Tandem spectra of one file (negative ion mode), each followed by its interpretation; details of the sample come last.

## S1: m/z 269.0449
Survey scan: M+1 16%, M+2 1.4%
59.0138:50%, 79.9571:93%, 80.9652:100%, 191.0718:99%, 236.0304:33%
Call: Composition C15H9O5-; not identified further. Possibly formed in the source. Some main peaks are unassigned, so the spectrum may be mixed. Eluted at 233 s. Energy setting: 30.

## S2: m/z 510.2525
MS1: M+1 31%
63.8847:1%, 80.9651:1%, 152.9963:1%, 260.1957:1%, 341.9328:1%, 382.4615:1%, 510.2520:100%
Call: Ion formula probably C26H40NO7S-. This ion alone may not settle the call. Eluted at 233 s. Energy setting: 30.

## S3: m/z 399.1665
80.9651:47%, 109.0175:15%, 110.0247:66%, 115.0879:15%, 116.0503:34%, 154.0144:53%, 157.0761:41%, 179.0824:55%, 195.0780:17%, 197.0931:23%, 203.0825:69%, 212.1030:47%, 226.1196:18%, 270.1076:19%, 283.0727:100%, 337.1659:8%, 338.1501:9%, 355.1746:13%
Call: By mass alone: 154.0144 C6H4NO4-, 116.0503 C8H6N-, 110.0247 C5H4NO2-. Eluted at 234 s. Energy setting: 30.

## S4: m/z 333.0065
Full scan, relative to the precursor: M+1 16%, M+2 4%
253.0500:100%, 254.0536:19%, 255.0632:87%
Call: Losses from the precursor: SO3 to 253.0500. Ion C15H9O7S-, likely [M-H]- of C15H10O7S; structure open. Some main peaks are unassigned, so the spectrum may be mixed. Eluted at 234 s. Energy setting: 30.

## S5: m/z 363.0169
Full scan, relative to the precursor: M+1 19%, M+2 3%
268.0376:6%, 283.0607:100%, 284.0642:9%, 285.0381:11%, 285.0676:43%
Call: Losses from the precursor: SO3 to 283.0607. Ion C16H11O8S-, likely [M-H]- of C16H12O8S; structure open. (p = 0.78). Eluted at 234 s. Energy setting: 30.

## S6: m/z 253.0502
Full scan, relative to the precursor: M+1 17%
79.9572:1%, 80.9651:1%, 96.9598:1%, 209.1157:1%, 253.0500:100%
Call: Ion formula probably C15H9O4-. Eluted at 235 s. Energy setting: 30.

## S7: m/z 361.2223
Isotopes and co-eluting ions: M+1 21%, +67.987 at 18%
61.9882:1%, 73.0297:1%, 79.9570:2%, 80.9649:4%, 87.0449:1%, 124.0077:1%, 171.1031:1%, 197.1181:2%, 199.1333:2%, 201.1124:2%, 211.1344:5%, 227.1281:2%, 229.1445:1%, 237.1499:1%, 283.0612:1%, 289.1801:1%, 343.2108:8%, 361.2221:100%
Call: Losses from the precursor: H2O to 343.2108. Composition C18H33O7-; not identified further. Eluted at 235 s. Energy setting: 30.

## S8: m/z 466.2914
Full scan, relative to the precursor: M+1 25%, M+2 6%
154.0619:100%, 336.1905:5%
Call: Ion formula probably C24H40N3O6-. Class: Carboxylic acids and derivatives. (p = 0.74). Eluted at 236 s. Energy setting: 30.

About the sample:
Species: Mus musculus
Acquired on: Thermo Orbitrap Exploris 120
Study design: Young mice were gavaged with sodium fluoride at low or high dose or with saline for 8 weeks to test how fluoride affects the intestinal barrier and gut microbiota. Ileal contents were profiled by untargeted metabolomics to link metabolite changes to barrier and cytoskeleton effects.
Preparation in this study: Ileal contents extracted with 80% methanol-water by vortex and ultrasonication at low temperature; ACQUITY UPLC HSS T3 column; Thermo Orbitrap Exploris 120, DDA, positive and negative HESI modes; QC injected periodically.
Strain: C57BL/6J
Extract: 80% methanol-water
Treatment: sodium fluoride (gavage)
Time: 8 weeks
Dose: 24 mg/kg
Material: ileal contents
Dataset: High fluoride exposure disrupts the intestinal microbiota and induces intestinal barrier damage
